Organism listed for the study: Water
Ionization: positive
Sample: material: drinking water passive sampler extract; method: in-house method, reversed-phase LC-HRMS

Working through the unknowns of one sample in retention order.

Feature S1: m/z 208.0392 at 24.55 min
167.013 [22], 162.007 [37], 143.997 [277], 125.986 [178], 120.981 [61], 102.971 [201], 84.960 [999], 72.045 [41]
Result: Probably not a sample metabolite as such: calcium adduct ion, CaC7H10N3O2+.

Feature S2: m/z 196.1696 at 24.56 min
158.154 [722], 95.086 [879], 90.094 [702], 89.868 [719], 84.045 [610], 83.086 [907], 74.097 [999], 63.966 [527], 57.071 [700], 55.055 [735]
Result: Tentative composition C12H22NO+.
Peaks:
- 55.055 = C4H7+
- 57.071 = C4H9+
- 74.097 = C4H12N+
- 83.086 = C6H11+
- 84.045 = C4H6NO+
- 95.086 = C7H11+
- 158.154 = C9H20NO+ (loss of C3H2)
Chance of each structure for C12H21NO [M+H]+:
- Cornifronin A, CCCCC(C)C=C(C)C=CC(N)=O 0.10
- N-butylbicyclo[2.2.1]heptane-2-carboxamide, CCCCNC(=O)C1CC2CCC1C2 0.03
- not listed 0.87

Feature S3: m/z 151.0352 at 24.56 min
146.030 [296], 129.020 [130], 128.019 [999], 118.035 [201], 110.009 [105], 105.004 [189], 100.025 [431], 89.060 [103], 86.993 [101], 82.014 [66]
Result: Probably not a sample metabolite as such: magnesium adduct ion, MgC5H7N2O2+.

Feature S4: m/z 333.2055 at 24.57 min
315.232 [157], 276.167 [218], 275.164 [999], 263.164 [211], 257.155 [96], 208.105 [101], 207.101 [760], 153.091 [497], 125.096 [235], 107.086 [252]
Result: Tentatively Cannabichromanon, CCCCCc1cc(O)c2c(c1)OC(C)(C)C(CCC(C)=O)C2=O or a related isomer (C20H28O4, [M+H]+).
Peaks:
- 107.086 = C8H11+
- 125.096 = C8H13O+
- 153.091 = C9H13O2+
- 207.101 = C12H15O3+
- 263.164 = C16H23O3+ (loss of C4H6O)
- 275.164 = C17H23O3+ (loss of C3H6O)
Chance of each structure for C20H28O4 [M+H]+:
- Cannabichromanon, CCCCCc1cc(O)c2c(c1)OC(C)(C)C(CCC(C)=O)C2=O 0.47
- not listed 0.53

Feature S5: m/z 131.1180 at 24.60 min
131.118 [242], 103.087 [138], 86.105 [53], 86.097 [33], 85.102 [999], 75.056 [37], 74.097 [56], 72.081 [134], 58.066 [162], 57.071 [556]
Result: Likely formula C6H14N2O ([M+H]+, ion C6H15N2O+).

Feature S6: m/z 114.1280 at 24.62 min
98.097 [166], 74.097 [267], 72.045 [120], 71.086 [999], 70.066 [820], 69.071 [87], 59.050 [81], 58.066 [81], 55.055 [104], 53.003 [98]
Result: Tentative composition C7H16N+.
Peaks:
- 55.055 = C4H7+ (loss of C3H9N)
- 58.066 = C3H8N+ (loss of C4H8)
- 69.071 = C5H9+ (loss of C2H7N)
- 70.066 = C4H8N+ (loss of C3H8)
- 71.086 = C5H11+ (loss of C2H5N)
- 74.097 = C4H12N+ (loss of C3H4)
- 98.097 = C6H12N+ (loss of CH4)

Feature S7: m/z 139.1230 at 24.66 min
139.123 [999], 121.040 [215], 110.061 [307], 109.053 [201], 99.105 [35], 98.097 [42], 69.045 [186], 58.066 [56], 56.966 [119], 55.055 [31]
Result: Tentative composition C8H15N2+. This spectrum alone may not be enough to confirm it.

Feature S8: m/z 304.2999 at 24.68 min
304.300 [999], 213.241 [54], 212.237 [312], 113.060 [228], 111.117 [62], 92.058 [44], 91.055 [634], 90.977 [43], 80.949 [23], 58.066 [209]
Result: Tentatively Benzododecinium, CCCCCCCCCCCC[N+](C)(C)Cc1ccccc1 or a related isomer (C21H38N, [M]+). Class: Benzene and substituted derivatives.
Peaks:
- 58.066 = C3H8N+
- 91.055 = C7H7+
- 111.117 = C8H15+
- 212.237 = C14H30N+ (loss of C7H8)
- 304.300 = precursor
Chance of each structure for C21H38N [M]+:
- Benzododecinium, CCCCCCCCCCCC[N+](C)(C)Cc1ccccc1 0.64
- not listed 0.36

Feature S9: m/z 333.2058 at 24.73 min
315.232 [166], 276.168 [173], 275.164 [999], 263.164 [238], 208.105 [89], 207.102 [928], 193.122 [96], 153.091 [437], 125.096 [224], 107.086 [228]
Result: Tentatively Cannabichromanon, CCCCCc1cc(O)c2c(c1)OC(C)(C)C(CCC(C)=O)C2=O or a related isomer (C20H28O4, [M+H]+).
Peaks:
- 107.086 = C8H11+
- 125.096 = C8H13O+
- 153.091 = C9H13O2+
- 193.122 = C12H17O2+
- 207.102 = C12H15O3+
- 263.164 = C16H23O3+ (loss of C4H6O)
- 275.164 = C17H23O3+ (loss of C3H6O)
Chance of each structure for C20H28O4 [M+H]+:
- Cannabichromanon, CCCCCc1cc(O)c2c(c1)OC(C)(C)C(CCC(C)=O)C2=O 0.47
- not listed 0.53

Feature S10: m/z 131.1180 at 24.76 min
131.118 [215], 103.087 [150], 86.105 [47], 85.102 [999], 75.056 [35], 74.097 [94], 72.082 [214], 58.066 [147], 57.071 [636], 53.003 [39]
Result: Likely formula C6H14N2O ([M+H]+, ion C6H15N2O+).
Peaks:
- 57.071 = C4H9+ (loss of C2H6N2O)
- 58.066 = C3H8N+ (loss of C3H7NO)
- 72.082 = C4H10N+ (loss of C2H5NO)
- 74.097 = C4H12N+ (loss of C2H3NO)
- 103.087 = C4H11N2O+ (loss of C2H4)
- 131.118 = precursor
Chance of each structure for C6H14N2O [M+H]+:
- N-butyl-N-ethylnitrous amide, CCCCN(CC)N=O 0.31
- not listed 0.69

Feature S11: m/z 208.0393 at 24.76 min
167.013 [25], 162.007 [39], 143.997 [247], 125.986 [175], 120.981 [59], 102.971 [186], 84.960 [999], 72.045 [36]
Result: Probably not a sample metabolite as such: calcium adduct ion, CaC7H10N3O2+.

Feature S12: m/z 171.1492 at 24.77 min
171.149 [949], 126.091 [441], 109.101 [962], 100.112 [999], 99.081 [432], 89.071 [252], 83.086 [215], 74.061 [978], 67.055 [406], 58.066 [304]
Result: Likely formula C9H18N2O ([M+H]+, ion C9H19N2O+).
Peaks:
- 58.066 = C3H8N+
- 67.055 = C5H7+
- 74.061 = C3H8NO+ (loss of C6H11N)
- 83.086 = C6H11+ (loss of C3H8N2O)
- 89.071 = C3H9N2O+ (loss of C6H10)
- 99.081 = C6H11O+ (loss of C3H8N2)
- 100.112 = C6H14N+ (loss of C3H5NO)
- 109.101 = C8H13+ (loss of CH6N2O)
- 126.091 = C7H12NO+ (loss of C2H7N)
- 171.149 = precursor

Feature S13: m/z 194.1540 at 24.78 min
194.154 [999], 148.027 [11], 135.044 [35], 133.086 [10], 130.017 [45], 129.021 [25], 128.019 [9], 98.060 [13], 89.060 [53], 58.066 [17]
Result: Tentative composition C12H20NO+. This spectrum alone may not be enough to confirm it.

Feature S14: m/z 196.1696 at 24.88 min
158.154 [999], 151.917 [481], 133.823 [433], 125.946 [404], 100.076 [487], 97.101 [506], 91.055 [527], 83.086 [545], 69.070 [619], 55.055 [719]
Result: Tentative composition C12H22NO+.
Peaks:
- 55.055 = C4H7+
- 69.070 = C5H9+
- 83.086 = C6H11+
- 91.055 = C7H7+
- 97.101 = C7H13+ (loss of C5H9NO)
- 100.076 = C5H10NO+ (loss of C7H12)
- 158.154 = C9H20NO+ (loss of C3H2)

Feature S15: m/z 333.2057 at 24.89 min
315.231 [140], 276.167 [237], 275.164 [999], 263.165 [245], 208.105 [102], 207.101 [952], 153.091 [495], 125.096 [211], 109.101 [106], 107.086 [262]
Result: Tentatively Cannabichromanon, CCCCCc1cc(O)c2c(c1)OC(C)(C)C(CCC(C)=O)C2=O or a related isomer (C20H28O4, [M+H]+).
Peaks:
- 107.086 = C8H11+
- 109.101 = C8H13+
- 125.096 = C8H13O+
- 153.091 = C9H13O2+
- 207.101 = C12H15O3+
- 263.165 = C16H23O3+ (loss of C4H6O)
- 275.164 = C17H23O3+ (loss of C3H6O)
Chance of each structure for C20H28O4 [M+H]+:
- Cannabichromanon, CCCCCc1cc(O)c2c(c1)OC(C)(C)C(CCC(C)=O)C2=O 0.47
- not listed 0.53

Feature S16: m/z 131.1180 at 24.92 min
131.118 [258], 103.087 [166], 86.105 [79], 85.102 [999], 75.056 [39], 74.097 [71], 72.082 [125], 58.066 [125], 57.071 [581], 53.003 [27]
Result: Likely formula C6H14N2O ([M+H]+, ion C6H15N2O+).

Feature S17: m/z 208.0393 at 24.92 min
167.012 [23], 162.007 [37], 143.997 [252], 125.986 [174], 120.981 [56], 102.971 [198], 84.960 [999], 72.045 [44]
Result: Probably not a sample metabolite as such: calcium adduct ion, CaC7H10N3O2+.

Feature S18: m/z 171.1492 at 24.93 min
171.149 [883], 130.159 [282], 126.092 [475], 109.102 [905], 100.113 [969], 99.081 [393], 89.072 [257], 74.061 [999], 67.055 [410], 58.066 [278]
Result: Likely formula C9H18N2O ([M+H]+, ion C9H19N2O+).
Peaks:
- 58.066 = C3H8N+
- 67.055 = C5H7+
- 74.061 = C3H8NO+ (loss of C6H11N)
- 89.072 = C3H9N2O+ (loss of C6H10)
- 99.081 = C6H11O+ (loss of C3H8N2)
- 100.113 = C6H14N+ (loss of C3H5NO)
- 109.102 = C8H13+ (loss of CH6N2O)
- 126.092 = C7H12NO+ (loss of C2H7N)
- 171.149 = precursor

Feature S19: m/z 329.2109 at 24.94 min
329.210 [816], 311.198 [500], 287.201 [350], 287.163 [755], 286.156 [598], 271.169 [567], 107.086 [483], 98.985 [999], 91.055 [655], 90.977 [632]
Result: Likely formula C21H28O3 ([M+H]+, ion C21H29O3+). Class: Benzopyrans.
Peaks:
- 91.055 = C7H7+
- 107.086 = C8H11+
- 271.169 = C18H23O2+ (loss of C3H6O)
- 286.156 = C18H22O3+•
- 287.201 = C19H27O2+ (loss of C2H2O)
- 329.210 = precursor
Chance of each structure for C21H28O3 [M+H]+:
- CCCCCc1cc(O)c2c(c1)OC(C)(C)C1=C2C(=O)C(C)CC1 0.08
- CCCCCc1cc(O)c2c(c1)OC(C)(C)C1=C2CC(C)CC1=O 0.08
- not listed 0.84

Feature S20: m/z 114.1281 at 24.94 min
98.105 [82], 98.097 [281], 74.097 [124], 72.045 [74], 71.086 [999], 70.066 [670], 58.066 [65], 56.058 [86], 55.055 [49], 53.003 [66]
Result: Tentative composition C7H16N+.
Peaks:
- 55.055 = C4H7+ (loss of C3H9N)
- 58.066 = C3H8N+ (loss of C4H8)
- 70.066 = C4H8N+ (loss of C3H8)
- 71.086 = C5H11+ (loss of C2H5N)
- 74.097 = C4H12N+ (loss of C3H4)
- 98.097 = C6H12N+ (loss of CH4)

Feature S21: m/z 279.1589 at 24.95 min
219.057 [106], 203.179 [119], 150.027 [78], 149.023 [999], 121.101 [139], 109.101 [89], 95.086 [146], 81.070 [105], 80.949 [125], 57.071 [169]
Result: Likely formula C16H22O4 ([M+H]+, ion C16H23O4+).
Peaks:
- 57.071 = C4H9+
- 81.070 = C6H9+
- 95.086 = C7H11+
- 109.101 = C8H13+
- 121.101 = C9H13+
- 149.023 = C8H5O3+
Chance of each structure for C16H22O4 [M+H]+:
- Dibutyl phthalate, CCCCOC(=O)c1ccccc1C(=O)OCCCC 0.30
- Diisobutyl phthalate, CC(C)COC(=O)c1ccccc1C(=O)OCC(C)C 0.09
- not listed 0.61

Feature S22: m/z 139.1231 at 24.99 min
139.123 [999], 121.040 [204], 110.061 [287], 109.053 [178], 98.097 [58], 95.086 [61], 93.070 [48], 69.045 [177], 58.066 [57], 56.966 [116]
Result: Tentative composition C8H15N2+. This spectrum alone may not be enough to confirm it.

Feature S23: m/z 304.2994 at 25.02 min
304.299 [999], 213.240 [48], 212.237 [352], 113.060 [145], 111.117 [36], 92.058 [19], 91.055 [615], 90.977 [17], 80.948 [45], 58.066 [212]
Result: Tentatively Benzododecinium, CCCCCCCCCCCC[N+](C)(C)Cc1ccccc1 or a related isomer (C21H38N, [M]+).
Peaks:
- 58.066 = C3H8N+
- 91.055 = C7H7+
- 111.117 = C8H15+
- 212.237 = C14H30N+ (loss of C7H8)
- 304.299 = precursor
Chance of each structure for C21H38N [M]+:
- Benzododecinium, CCCCCCCCCCCC[N+](C)(C)Cc1ccccc1 0.63
- not listed 0.37

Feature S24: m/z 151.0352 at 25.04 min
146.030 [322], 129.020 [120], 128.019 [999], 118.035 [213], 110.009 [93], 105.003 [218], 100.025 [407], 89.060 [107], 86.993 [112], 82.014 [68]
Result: Probably not a sample metabolite as such: magnesium adduct ion, MgC5H7N2O2+.

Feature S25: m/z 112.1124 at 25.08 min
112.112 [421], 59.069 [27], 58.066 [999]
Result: Tentative composition C7H14N+. This spectrum alone may not be enough to confirm it.
Peaks:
- 58.066 = C3H8N+ (loss of C4H6)
- 112.112 = precursor
Chance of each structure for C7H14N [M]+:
- 1,1-dimethyl-3,6-dihydro-2H-pyridin-1-ium, C[N+]1(C)CC=CCC1 0.26
- not listed 0.74

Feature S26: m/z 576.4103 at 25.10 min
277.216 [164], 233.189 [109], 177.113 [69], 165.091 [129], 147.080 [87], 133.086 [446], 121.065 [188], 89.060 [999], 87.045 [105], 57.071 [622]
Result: [M+NH4]+ of C30H54O9; best candidate, uncertain: Anapoe-X-114, CC(C)(C)CC(C)(C)c1ccc(OCCOCCOCCOCCOCCOCCOCCOCCO)cc1.
Peaks:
- 57.071 = C4H9+
- 87.045 = C4H7O2+
- 89.060 = C4H9O2+
- 121.065 = C8H9O+
- 133.086 = C6H13O3+
- 147.080 = C10H11O+
- 165.091 = C10H13O2+
- 177.113 = C8H17O4+
- 233.189 = C16H25O+
- 277.216 = C18H29O2+
Chance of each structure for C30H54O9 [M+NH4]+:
- Anapoe-X-114, CC(C)(C)CC(C)(C)c1ccc(OCCOCCOCCOCCOCCOCCOCCOCCO)cc1 0.52
- CCCCCCCCc1ccc(OCCOCCOCCOCCOCCOCCOCCOCCO)cc1 0.11
- not listed 0.37

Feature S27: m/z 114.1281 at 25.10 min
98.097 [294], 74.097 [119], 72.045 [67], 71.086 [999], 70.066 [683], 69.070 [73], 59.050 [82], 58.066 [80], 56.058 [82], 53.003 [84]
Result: Tentative composition C7H16N+.
Peaks:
- 58.066 = C3H8N+ (loss of C4H8)
- 69.070 = C5H9+ (loss of C2H7N)
- 70.066 = C4H8N+ (loss of C3H8)
- 71.086 = C5H11+ (loss of C2H5N)
- 74.097 = C4H12N+ (loss of C3H4)
- 98.097 = C6H12N+ (loss of CH4)

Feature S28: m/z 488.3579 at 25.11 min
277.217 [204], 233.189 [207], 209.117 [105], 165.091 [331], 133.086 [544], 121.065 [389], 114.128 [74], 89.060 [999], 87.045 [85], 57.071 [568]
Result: Likely CC(C)(C)CC(C)(C)c1ccc(OCCOCCOCCOCCOCCOCCO)cc1 (C26H46O7, [M+NH4]+). Class: Benzene and substituted derivatives.
Peaks:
- 57.071 = C4H9+ from *C(C)(C)C
- 87.045 = C4H7O2+
- 121.065 = C8H9O+
- 165.091 = C10H13O2+
- 209.117 = C12H17O3+
- 233.189 = C16H25O+ from *CCOc1ccc(C(C)(C)CC(C)(C)C)cc1
Chance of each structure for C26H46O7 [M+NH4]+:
- CC(C)(C)CC(C)(C)c1ccc(OCCOCCOCCOCCOCCOCCO)cc1 0.77
- not listed 0.23

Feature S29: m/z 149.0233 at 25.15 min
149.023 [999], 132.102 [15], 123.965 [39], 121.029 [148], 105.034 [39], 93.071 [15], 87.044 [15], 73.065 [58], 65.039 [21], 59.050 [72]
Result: Composition C8H5O3+; not identified further.

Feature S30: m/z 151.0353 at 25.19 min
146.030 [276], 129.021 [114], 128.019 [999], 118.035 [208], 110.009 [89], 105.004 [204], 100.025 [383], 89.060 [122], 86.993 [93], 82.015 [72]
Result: Probably not a sample metabolite as such: magnesium adduct ion, MgC5H7N2O2+.

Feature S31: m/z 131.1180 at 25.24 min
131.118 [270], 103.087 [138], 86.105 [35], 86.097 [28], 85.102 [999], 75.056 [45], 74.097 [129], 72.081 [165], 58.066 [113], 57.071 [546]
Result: Likely formula C6H14N2O ([M+H]+, ion C6H15N2O+).
Peaks:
- 57.071 = C4H9+ (loss of C2H6N2O)
- 58.066 = C3H8N+ (loss of C3H7NO)
- 72.081 = C4H10N+ (loss of C2H5NO)
- 74.097 = C4H12N+ (loss of C2H3NO)
- 75.056 = C2H7N2O+ (loss of C4H8)
- 103.087 = C4H11N2O+ (loss of C2H4)
- 131.118 = precursor
Chance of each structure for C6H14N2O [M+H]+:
- N-butyl-N-ethylnitrous amide, CCCCN(CC)N=O 0.31
- not listed 0.69

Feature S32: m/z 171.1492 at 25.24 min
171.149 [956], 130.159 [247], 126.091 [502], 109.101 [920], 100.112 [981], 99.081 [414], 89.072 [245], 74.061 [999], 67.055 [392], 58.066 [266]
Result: Likely formula C9H18N2O ([M+H]+, ion C9H19N2O+).
Peaks:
- 58.066 = C3H8N+
- 67.055 = C5H7+
- 74.061 = C3H8NO+ (loss of C6H11N)
- 89.072 = C3H9N2O+ (loss of C6H10)
- 99.081 = C6H11O+ (loss of C3H8N2)
- 100.112 = C6H14N+ (loss of C3H5NO)
- 109.101 = C8H13+ (loss of CH6N2O)
- 126.091 = C7H12NO+ (loss of C2H7N)
- 171.149 = precursor

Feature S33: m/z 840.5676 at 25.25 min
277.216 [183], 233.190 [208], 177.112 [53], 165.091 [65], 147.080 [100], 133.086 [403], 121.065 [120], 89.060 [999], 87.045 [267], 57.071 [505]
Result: Likely formula C42H78O15 ([M+NH4]+, ion C42H82NO15+).
Peaks:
- 57.071 = C4H9+
- 87.045 = C4H7O2+
- 89.060 = C4H9O2+
- 121.065 = C8H9O+
- 133.086 = C6H13O3+
- 147.080 = C10H11O+
- 165.091 = C10H13O2+
- 177.112 = C8H17O4+
- 233.190 = C16H25O+
- 277.216 = C18H29O2+
Chance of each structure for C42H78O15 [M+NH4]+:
- Triton X-100.14, CC(C)(C)CC(C)(C)c1ccc(OCCOCCOCCOCCOCCOCCOCCOCCOCCOCCOCCOCCOCCOCCO)cc1 0.30
- CCCCCCCCc1ccc(OCCOCCOCCOCCOCCOCCOCCOCCOCCOCCOCCOCCOCCOCCO)cc1 0.15
- not listed 0.55

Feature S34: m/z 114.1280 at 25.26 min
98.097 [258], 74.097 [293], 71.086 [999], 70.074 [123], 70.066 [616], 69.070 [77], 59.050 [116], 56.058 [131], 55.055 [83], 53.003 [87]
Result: Tentative composition C7H16N+.
Peaks:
- 55.055 = C4H7+ (loss of C3H9N)
- 69.070 = C5H9+ (loss of C2H7N)
- 70.066 = C4H8N+ (loss of C3H8)
- 71.086 = C5H11+ (loss of C2H5N)
- 74.097 = C4H12N+ (loss of C3H4)
- 98.097 = C6H12N+ (loss of CH4)
